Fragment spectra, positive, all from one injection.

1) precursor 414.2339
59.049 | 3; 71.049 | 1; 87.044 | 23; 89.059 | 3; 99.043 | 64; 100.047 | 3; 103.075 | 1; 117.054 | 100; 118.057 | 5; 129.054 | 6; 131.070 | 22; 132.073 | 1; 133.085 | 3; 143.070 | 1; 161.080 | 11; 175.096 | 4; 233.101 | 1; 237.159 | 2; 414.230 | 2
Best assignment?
[M+NH4]+ of C17H32O10; a weak lead is COC(=O)CCOCCOCCOCCOCCOCCOCC(=O)OC or something close to it. Class: Carboxylic acids and derivatives. Retention 293 s.
Peak assignments: 87.044 C4H7O2+ | 99.043 C5H7O2+ | 117.054 C5H9O3+ | 129.054 C6H9O3+ | 131.070 C6H11O3+ | 161.080 C7H13O4+ | 175.096 C8H15O4+ | 414.230 C17H36NO10+ precursor
Possible structures for C17H32O10 [M+NH4]+ (probability): COC(=O)CCOCCOCCOCCOCCOCCOCCC(=O)O: 22% | COC(=O)CCOCCOCCOCCOCCOCCOCC(=O)OC: 10% | not listed: 68%

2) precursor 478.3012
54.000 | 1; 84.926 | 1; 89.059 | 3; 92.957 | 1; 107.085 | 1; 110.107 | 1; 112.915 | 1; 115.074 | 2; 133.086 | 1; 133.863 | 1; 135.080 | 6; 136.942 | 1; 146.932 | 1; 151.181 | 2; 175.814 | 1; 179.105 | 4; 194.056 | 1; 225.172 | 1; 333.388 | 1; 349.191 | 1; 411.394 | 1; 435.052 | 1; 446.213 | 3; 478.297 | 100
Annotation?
The ion is C23H44NO9+. A better scan would help confirm this. Retention 404 s.

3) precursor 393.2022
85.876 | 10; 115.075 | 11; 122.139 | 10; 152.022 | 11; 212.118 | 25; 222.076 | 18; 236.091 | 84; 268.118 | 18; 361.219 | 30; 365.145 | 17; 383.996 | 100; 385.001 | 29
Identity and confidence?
The ion is C20H29N2O6+. A better scan would help confirm this. Retention 413 s.

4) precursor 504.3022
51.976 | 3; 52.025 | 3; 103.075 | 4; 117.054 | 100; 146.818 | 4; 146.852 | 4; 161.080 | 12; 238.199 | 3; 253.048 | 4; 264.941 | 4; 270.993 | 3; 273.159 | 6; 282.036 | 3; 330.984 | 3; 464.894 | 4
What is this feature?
Likely COC(=O)COCCOCCOCCOCCOCCOCCOCCOCCOCCO (C21H42O12, [M+NH4]+). Class: Carboxylic acids and derivatives. A better scan would help confirm this. Retention 305 s.
Peak assignments: 103.075 C5H11O2+ | 117.054 C5H9O3+ | 161.080 C7H13O4+
Possible structures for C21H42O12 [M+NH4]+ (probability): COC(=O)COCCOCCOCCOCCOCCOCCOCCOCCOCCO: 73% | not listed: 27%

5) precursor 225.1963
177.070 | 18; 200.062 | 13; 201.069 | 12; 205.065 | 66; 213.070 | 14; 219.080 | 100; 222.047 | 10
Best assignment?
The ion is C13H25N2O+. A better scan would help confirm this. Retention 447 s.

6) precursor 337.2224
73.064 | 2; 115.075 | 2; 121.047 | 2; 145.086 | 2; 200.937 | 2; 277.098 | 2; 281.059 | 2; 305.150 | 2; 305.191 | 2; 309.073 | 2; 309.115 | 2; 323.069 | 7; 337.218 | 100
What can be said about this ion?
Low-mass fragments fit 115.075 C6H11O2+, 73.064 C4H9O+. Retention 371 s.

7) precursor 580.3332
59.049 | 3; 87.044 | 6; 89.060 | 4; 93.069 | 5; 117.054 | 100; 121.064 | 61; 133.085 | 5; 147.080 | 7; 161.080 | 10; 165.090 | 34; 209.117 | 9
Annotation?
[M+NH4]+ of C27H46O12; best candidate, uncertain: COC(=O)COCCOCCOCCOCCOCCOCCOCCOCCOCCOc1ccccc1. Class: Phenol ethers. Retention 432 s.
Peak assignments: 87.044 C4H7O2+ | 89.060 C4H9O2+ | 93.069 C7H9+ | 117.054 C5H9O3+ | 121.064 C8H9O+ | 133.085 C6H13O3+ | 147.080 C10H11O+ | 161.080 C7H13O4+ | 165.090 C10H13O2+ | 209.117 C12H17O3+
Possible structures for C27H46O12 [M+NH4]+ (probability): COC(=O)COCCOCCOCCOCCOCCOCCOCCOCCOCCOc1ccccc1: 57% | O=C(O)CCOCCOCCOCCOCCOCCOCCOCCOCCOCCOc1ccccc1: 6% | not listed: 37%

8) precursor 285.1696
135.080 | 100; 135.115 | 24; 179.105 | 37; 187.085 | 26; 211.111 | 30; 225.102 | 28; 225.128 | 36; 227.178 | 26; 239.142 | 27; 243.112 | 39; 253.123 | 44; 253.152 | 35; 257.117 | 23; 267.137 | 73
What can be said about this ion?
Best ion formula, uncertain: C15H25O5+. A better scan would help confirm this. Retention 375 s.

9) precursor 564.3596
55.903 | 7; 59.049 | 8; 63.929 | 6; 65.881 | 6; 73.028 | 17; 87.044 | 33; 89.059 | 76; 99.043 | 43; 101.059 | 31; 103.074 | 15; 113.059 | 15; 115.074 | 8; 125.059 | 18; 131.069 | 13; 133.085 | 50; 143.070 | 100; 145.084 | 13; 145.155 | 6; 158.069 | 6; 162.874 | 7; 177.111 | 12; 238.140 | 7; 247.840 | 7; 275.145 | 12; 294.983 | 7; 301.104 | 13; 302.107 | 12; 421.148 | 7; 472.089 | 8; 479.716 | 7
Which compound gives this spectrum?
Ion C24H54NO13+, likely [M+NH4]+ of C24H50O13; structure open. Retention 324 s.
Peak assignments: 59.049 C3H7O+ | 73.028 C3H5O2+ | 87.044 C4H7O2+ | 89.059 C4H9O2+ | 99.043 C5H7O2+ | 101.059 C5H9O2+ | 103.074 C5H11O2+ | 113.059 C6H9O2+ | 115.074 C6H11O2+ | 125.059 C7H9O2+ | 131.069 C6H11O3+ | 133.085 C6H13O3+ | 143.070 C7H11O3+ | 145.084 C7H13O3+ | 177.111 C8H17O4+ | 302.107 C9H20NO10+
Possible structures for C24H50O13 [M+NH4]+ (probability): dodecaethylene glycol, OCCOCCOCCOCCOCCOCCOCCOCCOCCOCCOCCOCCO: 20% | not listed: 80%

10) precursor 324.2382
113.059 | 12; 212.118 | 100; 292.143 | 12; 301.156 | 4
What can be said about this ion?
The ion is C15H34NO6+. A better scan would help confirm this. Retention 385 s.

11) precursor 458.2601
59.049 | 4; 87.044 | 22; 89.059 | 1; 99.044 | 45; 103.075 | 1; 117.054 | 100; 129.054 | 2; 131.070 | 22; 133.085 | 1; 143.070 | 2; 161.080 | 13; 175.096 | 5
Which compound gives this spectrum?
[M+NH4]+ of C19H36O11; a weak lead is COC(=O)CCOCCOCCOCCOCCOCCOCCOCC(=O)OC or something close to it. Retention 303 s.
Peak assignments: 87.044 C4H7O2+ | 99.044 C5H7O2+ | 117.054 C5H9O3+ | 131.070 C6H11O3+ | 161.080 C7H13O4+ | 175.096 C8H15O4+
Possible structures for C19H36O11 [M+NH4]+ (probability): COC(=O)CCOCCOCCOCCOCCOCCOCCOCCC(=O)O: 22% | COC(=O)CCOCCOCCOCCOCCOCCOCCOCC(=O)OC: 14% | not listed: 64%

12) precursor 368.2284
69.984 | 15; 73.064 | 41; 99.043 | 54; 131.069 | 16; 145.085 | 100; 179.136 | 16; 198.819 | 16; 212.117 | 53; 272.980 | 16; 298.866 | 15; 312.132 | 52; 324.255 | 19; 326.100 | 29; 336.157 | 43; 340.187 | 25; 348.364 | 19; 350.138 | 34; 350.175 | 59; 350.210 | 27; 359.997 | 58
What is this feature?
Low-mass fragments fit 145.085 C7H13O3+, 131.069 C6H11O3+, 99.043 C5H7O2+, 73.064 C4H9O+. Retention 416 s.

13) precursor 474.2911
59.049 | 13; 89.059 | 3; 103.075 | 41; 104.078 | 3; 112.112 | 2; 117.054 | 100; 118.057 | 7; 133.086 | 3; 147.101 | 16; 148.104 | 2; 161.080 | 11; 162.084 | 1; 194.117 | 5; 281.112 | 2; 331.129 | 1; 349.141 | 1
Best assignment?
[M+NH4]+ of C20H40O11; best candidate, uncertain: COCCOCCOCCOCCOCCOCCOCCOCCOCC(=O)OC. Class: Carboxylic acids and derivatives. Retention 289 s.
Peak assignments: 59.049 C3H7O+ | 103.075 C5H11O2+ | 117.054 C5H9O3+ | 147.101 C7H15O3+ | 161.080 C7H13O4+ | 194.117 C11H16NO2+
Possible structures for C20H40O11 [M+NH4]+ (probability): COCCOCCOCCOCCOCCOCCOCCOCCOCC(=O)OC: 68% | COCCOCCOCCOCCOCCOCCOCCOCCOCCC(=O)O: 5% | not listed: 27%

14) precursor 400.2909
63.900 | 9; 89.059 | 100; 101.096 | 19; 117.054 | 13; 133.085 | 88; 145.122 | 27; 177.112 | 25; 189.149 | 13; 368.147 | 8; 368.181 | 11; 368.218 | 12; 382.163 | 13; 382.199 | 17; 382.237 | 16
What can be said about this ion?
[M+NH4]+ of C18H38O8; best candidate, uncertain: CCCCOCCOCCOCCOCCOCCOCCOCCO. Retention 341 s.
Peak assignments: 89.059 C4H9O2+ | 101.096 C6H13O+ | 117.054 C5H9O3+ | 133.085 C6H13O3+ | 145.122 C8H17O2+ | 177.112 C8H17O4+
Possible structures for C18H38O8 [M+NH4]+ (probability): CCCCOCCOCCOCCOCCOCCOCCOCCO: 70% | not listed: 30%

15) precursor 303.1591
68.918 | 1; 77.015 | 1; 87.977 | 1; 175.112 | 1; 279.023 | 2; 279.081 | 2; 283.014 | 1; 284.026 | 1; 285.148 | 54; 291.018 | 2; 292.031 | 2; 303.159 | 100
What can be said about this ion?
Ion C18H23O4+, likely [M+H]+ of C18H22O4; structure open. Retention 442 s.
Peak assignments: 285.148 C18H21O3+ (loss of H2O) | 303.159 C18H23O4+ precursor
Possible structures for C18H22O4 [M+H]+ (probability): CC1=CC2c3c(cc(C)c(C(=O)O)c3O)OC(C)(C)C2CC1: 11% | not listed: 89%

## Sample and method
Source given for the study: environmental samples
MS platform: LTQ Orbitrap Elite
Preparation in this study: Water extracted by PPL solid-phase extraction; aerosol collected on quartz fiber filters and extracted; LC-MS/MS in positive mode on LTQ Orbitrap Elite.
Extract: PPL solid-phase extraction
Method: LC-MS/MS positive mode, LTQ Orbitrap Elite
Material: seawater or river water
Latitude and longitude as deposited: 32.55 N, 117.08 W
Setting: river water (Tijuana River)
Site: Tijuana River
Dataset: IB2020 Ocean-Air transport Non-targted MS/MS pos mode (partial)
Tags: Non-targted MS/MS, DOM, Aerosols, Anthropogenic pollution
